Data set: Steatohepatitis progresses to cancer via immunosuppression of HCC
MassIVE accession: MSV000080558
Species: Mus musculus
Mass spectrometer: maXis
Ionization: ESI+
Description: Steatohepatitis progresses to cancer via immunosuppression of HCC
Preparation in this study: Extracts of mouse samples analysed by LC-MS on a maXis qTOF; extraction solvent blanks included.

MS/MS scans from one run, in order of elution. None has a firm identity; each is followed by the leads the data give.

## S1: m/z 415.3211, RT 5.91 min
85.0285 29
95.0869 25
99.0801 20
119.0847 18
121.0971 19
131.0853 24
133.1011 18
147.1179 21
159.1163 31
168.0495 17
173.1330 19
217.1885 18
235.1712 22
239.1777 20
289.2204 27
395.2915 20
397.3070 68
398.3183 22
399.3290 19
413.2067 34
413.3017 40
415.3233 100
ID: Low-mass fragments fit 173.1330 C13H17+, 159.1163 C12H15+, 133.1011 C10H13+, 131.0853 C10H11+, 121.0971 C4H13N2O2+, 119.0847 C9H11+, 85.0285 C4H5O2+. No formula scored well. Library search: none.

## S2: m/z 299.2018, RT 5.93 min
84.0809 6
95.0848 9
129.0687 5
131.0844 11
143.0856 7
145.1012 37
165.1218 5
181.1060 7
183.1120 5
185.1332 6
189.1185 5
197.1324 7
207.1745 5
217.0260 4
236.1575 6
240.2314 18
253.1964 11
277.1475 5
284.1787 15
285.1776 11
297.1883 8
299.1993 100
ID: Precursor loses CH2O2 to 253.1964. Low-mass fragments fit 145.1012 C11H13+, 143.0856 C11H11+, 95.0848 C7H11+, 84.0809 C5H10N+. Possible markers: 84.0809 (lysine or pipecolate immonium). No formula scored well. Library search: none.

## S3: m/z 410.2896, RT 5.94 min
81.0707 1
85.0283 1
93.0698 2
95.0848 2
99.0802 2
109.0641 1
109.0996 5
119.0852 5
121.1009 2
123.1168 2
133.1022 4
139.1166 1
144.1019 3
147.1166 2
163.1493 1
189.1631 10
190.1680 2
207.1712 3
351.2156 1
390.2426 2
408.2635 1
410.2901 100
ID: C23H40NO5+; most likely C23H39NO5 as [M+H]+. No structure assigned. Estimated probability 0.79.
Peak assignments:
- 410.2901 C23H40NO5+ precursor
- 351.2156 C20H31O5+ (C3H9N lost)
- 189.1631 C14H21+
- 147.1166 C11H15+
- 144.1019 C7H14NO2+
- 123.1168 C9H15+
- 121.1009 C9H13+
- 119.0852 C9H11+
- 109.0641 C7H9O+
- 99.0802 C6H11O+
- 95.0848 C7H11+
- 93.0698 C7H9+
- 85.0283 C4H5O2+
- 81.0707 C6H9+

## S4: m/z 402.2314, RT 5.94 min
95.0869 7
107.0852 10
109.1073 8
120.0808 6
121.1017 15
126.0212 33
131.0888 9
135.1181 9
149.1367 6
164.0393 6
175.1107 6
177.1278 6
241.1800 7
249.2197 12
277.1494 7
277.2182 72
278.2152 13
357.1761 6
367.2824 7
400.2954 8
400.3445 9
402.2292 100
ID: Ion formula probably C20H36NO5S+. Class: Fatty Acyls. Estimated probability 0.57.
Peak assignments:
- 402.2292 C20H36NO5S+ precursor
- 278.2152 C14H32NO2S+
- 277.2182 C15H33O2S+
- 241.1800 C14H25O3+
- 177.1278 C12H17O+
- 175.1107 C12H15O+
- 131.0888 C7H15S+
- 126.0212 C2H8NO3S+
- 121.1017 C9H13+
- 120.0808 C8H10N+
- 107.0852 C8H11+

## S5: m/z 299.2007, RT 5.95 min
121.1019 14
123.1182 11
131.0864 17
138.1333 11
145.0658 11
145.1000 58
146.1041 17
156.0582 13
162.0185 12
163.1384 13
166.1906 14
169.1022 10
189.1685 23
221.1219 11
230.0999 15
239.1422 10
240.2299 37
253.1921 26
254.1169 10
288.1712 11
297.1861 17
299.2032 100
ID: Low-mass fragments fit 121.1019 C9H13+. No formula scored well. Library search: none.

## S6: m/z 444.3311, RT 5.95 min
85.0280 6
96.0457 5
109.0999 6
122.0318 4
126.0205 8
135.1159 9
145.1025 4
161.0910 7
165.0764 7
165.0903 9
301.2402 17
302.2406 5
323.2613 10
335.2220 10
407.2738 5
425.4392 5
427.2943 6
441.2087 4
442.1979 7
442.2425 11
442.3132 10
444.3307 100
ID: Low-mass fragments fit 135.1159 C10H15+, 85.0280 C4H5O2+. No formula scored well. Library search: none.

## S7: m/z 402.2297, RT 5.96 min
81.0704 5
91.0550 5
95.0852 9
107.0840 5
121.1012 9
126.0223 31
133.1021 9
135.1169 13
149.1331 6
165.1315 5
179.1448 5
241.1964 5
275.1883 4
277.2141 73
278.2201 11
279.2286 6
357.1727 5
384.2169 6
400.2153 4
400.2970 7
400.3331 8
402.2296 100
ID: Composition C20H36NO5S+; not identified further. A better scan would help confirm this.

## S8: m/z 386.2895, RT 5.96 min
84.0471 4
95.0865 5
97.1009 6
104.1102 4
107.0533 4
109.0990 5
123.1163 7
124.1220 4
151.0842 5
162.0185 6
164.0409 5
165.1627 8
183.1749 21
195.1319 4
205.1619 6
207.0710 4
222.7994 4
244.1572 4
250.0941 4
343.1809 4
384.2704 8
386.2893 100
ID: Ion formula probably C21H40NO5+.

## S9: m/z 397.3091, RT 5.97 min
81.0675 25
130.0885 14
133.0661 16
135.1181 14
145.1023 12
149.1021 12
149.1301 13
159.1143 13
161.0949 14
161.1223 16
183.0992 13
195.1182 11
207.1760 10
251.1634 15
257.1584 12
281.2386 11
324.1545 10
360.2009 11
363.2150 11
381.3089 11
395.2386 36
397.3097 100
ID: Ion formula probably C27H41O2+. A better scan would help confirm this.

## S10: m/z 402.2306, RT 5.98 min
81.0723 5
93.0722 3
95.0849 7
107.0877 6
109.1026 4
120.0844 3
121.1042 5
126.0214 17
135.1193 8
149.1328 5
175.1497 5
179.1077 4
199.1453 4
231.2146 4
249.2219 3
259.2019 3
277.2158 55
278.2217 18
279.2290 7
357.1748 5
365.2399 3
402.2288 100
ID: C20H36NO5S+; most likely C20H35NO5S as [M+H]+. No structure assigned. Class: Fatty Acyls. Estimated probability 0.75.
Peak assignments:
- 402.2288 C20H36NO5S+ precursor
- 357.1748 C18H29O5S+ (C2H7N lost)
- 277.2158 C18H29O2+
- 249.2219 C17H29O+
- 231.2146 C14H31S+
- 149.1328 C11H17+
- 126.0214 C2H8NO3S+
- 120.0844 C5H14NS+
- 95.0849 C7H11+

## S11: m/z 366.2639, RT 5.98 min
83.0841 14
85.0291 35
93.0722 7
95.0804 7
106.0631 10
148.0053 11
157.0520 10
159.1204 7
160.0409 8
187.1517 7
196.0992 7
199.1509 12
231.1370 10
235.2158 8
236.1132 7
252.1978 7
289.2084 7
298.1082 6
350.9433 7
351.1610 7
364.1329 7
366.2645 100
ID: Ion formula probably C21H36NO4+.

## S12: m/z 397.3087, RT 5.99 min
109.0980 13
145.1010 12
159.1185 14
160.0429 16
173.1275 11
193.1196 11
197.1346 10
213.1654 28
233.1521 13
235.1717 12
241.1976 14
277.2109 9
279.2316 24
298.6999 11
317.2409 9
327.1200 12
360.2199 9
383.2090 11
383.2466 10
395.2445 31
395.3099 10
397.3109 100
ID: Ion formula probably C27H41O2+. A better scan would help confirm this.

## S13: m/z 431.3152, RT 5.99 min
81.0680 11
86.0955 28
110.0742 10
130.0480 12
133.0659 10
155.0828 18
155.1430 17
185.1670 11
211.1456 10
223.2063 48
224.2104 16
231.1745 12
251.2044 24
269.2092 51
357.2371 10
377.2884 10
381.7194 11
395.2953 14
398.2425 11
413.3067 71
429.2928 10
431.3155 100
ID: Precursor loses 2 H2O to 395.2953. Low-mass fragments fit 155.1430 C10H19O+. No formula scored well. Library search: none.

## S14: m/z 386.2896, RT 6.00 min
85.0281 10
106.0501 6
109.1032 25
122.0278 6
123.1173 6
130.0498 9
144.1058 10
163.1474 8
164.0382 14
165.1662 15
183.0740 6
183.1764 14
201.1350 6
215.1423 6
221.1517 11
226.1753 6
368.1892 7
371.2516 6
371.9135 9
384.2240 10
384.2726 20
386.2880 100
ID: Ion formula probably C21H40NO5+.

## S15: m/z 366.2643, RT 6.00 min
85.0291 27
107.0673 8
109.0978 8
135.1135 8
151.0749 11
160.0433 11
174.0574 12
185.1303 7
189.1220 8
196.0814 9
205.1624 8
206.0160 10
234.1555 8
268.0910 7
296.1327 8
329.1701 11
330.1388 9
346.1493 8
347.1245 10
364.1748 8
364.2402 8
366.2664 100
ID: Low-mass fragments fit 85.0291 C4H5O2+. No formula scored well. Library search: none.

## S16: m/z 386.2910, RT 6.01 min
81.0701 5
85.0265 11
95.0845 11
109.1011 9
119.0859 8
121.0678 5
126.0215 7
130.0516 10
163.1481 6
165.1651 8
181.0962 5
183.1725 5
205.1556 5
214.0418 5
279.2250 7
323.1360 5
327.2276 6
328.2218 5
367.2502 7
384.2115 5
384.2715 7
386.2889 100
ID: Ion formula probably C21H40NO5+. A better scan would help confirm this.

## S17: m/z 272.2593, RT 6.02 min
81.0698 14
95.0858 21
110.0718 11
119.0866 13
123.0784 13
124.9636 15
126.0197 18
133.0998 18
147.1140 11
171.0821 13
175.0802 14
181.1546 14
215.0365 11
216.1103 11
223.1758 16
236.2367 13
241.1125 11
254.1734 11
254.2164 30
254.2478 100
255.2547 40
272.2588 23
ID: Ion formula probably C16H34NO2+.

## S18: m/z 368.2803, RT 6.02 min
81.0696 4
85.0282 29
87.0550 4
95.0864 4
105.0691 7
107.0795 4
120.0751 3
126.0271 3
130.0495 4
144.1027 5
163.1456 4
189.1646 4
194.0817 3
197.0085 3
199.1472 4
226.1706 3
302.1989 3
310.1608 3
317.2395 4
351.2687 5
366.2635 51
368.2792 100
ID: Ion formula probably C21H38NO4+.

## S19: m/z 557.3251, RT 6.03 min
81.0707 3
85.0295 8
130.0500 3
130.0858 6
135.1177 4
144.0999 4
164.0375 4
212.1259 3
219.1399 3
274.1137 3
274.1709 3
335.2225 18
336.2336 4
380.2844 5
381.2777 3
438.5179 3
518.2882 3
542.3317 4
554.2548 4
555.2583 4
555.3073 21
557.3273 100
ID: Low-mass fragments fit 130.0500 C5H8NO3+, 81.0707 C6H9+. No formula scored well. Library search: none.

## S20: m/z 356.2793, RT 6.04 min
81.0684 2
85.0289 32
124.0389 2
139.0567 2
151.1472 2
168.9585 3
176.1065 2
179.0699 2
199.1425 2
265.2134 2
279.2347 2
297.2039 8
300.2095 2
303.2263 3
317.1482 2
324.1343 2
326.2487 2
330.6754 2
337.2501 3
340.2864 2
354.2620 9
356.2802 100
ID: Ion formula probably C20H38NO4+. Class: Fatty Acyls. Estimated probability 0.87.
Peak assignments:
- 356.2802 C20H38NO4+ precursor
- 179.0699 C10H11O3+
- 176.1065 C11H14NO+
- 151.1472 C11H19+
- 124.0389 C6H6NO2+
- 85.0289 C4H5O2+

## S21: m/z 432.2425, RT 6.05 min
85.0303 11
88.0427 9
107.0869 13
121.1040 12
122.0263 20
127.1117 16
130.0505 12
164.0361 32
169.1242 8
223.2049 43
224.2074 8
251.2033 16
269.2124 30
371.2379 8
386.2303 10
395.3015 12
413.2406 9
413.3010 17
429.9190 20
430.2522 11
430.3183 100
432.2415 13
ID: Ion formula probably C21H38NO6S+. A better scan would help confirm this.

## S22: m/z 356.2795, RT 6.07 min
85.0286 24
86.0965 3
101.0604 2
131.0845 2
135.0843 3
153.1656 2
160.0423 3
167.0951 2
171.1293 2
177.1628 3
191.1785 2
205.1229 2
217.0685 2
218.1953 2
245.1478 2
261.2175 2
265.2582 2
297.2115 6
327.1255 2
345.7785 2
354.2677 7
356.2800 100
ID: C20H38NO4+; most likely C20H37NO4 as [M+H]+. No structure assigned. Estimated probability 0.77.
Peak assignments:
- 356.2800 C20H38NO4+ precursor
- 191.1785 C14H23+
- 177.1628 C13H21+
- 131.0845 C10H11+
- 101.0604 C5H9O2+
- 86.0965 C5H12N+
- 85.0286 C4H5O2+
